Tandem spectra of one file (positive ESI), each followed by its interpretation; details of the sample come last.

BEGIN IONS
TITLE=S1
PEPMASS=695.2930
131.0894 3
169.1026 5 C13H13+
253.1621 20
254.1658 8
335.1856 4
351.2212 5 C20H31O5+
371.2216 4
379.2165 4 C21H31O6+
395.1864 4
409.1685 3
455.2056 7
515.2274 6 C26H36NaO9+
575.2526 20
576.2514 9
635.2709 46
636.2766 15
637.2723 4
695.2914 100 C32H48NaO15+ (precursor)
END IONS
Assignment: Ion C32H48NaO15+, likely [M+Na]+ of C32H48O15; structure open. A better scan would help confirm this. Retention time: 5.5 min.

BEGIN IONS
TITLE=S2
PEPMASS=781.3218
279.1711 7 C18H24NaO+
285.0616 3
339.1953 4
399.2089 3
421.2095 3
465.2130 3
481.2208 5
601.2644 8 C30H42NaO11+
661.2816 16
662.2844 5
721.3010 38 C34H50NaO15+
722.3090 16
723.3066 5
779.3685 5
779.4447 4
781.3239 100 C36H54NaO17+ (precursor)
END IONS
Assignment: Ion C36H54NaO17+, likely [M+Na]+ of C36H54O17; structure open. Retention time: 5.7 min.

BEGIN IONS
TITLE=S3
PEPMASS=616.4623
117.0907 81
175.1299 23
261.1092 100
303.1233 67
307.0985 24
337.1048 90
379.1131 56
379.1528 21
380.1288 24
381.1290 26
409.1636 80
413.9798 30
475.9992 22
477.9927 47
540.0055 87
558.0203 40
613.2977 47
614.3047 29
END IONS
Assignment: Tentative composition C30H66NO11+. Another ion of the same compound would help confirm this. Some main peaks are unassigned, so the spectrum may be mixed. Retention time: 5.6 min.

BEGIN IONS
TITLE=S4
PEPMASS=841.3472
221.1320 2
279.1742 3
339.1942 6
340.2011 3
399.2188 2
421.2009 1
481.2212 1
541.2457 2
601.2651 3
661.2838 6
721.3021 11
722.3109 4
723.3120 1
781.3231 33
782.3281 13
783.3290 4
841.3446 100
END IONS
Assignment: Neutral losses: C2H4O2 to 781.3231, C6H12O6 to 661.2838. Retention time: 5.6 min.

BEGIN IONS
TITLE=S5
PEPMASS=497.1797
105.0332 3 C7H5O+
133.0842 3
149.0596 3 C9H9O2+
178.9996 3
233.0780 8 C11H14NaO4+
261.1117 41
262.1143 5
267.0531 3 C12H11O7+
277.0701 9
285.0735 6
375.1440 3
381.0901 5
495.2015 3
497.1806 100 C25H30NaO9+ (precursor)
END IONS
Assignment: Ion C25H30NaO9+, likely [M+Na]+ of C25H30O9; structure open. A better scan would help confirm this. Retention time: 5.5 min.

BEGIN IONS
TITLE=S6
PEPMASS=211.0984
77.0399 5 C6H5+ phenyl
95.0502 8 C6H7O+
105.0337 100 C7H5O+ benzoyl
106.0374 14
149.0608 56 C9H9O2+ (piece *CCOC(=O)c1ccccc1)
END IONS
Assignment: Likely 2-(2-Hydroxyethoxy)ethyl benzoate, O=C(OCCOCCO)c1ccccc1 (C11H14O4, [M+H]+). Retention time: 5.5 min.
Chance of each structure for C11H14O4 [M+H]+: 75% 2-(2-Hydroxyethoxy)ethyl benzoate, O=C(OCCOCCO)c1ccccc1 | 25% not listed

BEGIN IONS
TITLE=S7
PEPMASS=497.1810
123.1164 4
125.0953 7
129.0536 4
177.1143 4 C8H17O4+
215.0320 5
233.0803 5
259.0898 4
261.1114 56
262.1142 6
267.0555 6
277.0752 6
285.0656 9
381.0993 6 C19H18NaO7+
497.1812 100 C25H30NaO9+ (precursor)
END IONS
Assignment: Ion C25H30NaO9+, likely [M+Na]+ of C25H30O9; structure open. Class: Benzene and substituted derivatives. A better scan would help confirm this. Retention time: 5.6 min.

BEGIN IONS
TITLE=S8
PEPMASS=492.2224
105.0325 18 C7H5O+
129.0474 8
149.0227 23 C8H5O3+
149.0594 100 C9H9O2+
150.0617 11
163.0760 39 C10H11O2+
193.0846 4 C11H13O3+
233.0766 26
261.1111 7 C15H17O4+
277.0659 22
295.0877 4
375.1456 12 C20H23O7+
381.0918 35
489.2901 4
END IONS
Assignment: Ion C25H34NO9+, likely [M+NH4]+ of C25H30O9; structure open. Another ion of the same compound would help confirm this. Retention time: 5.7 min.

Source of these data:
Source: Homo sapiens
MS platform: maXis
Preparation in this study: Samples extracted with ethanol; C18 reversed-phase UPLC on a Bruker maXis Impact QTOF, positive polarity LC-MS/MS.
Method: C18 RP-UPLC maXis Impact positive mode
Material: skin swab
Clinical group: healthy late preterm infant
MassIVE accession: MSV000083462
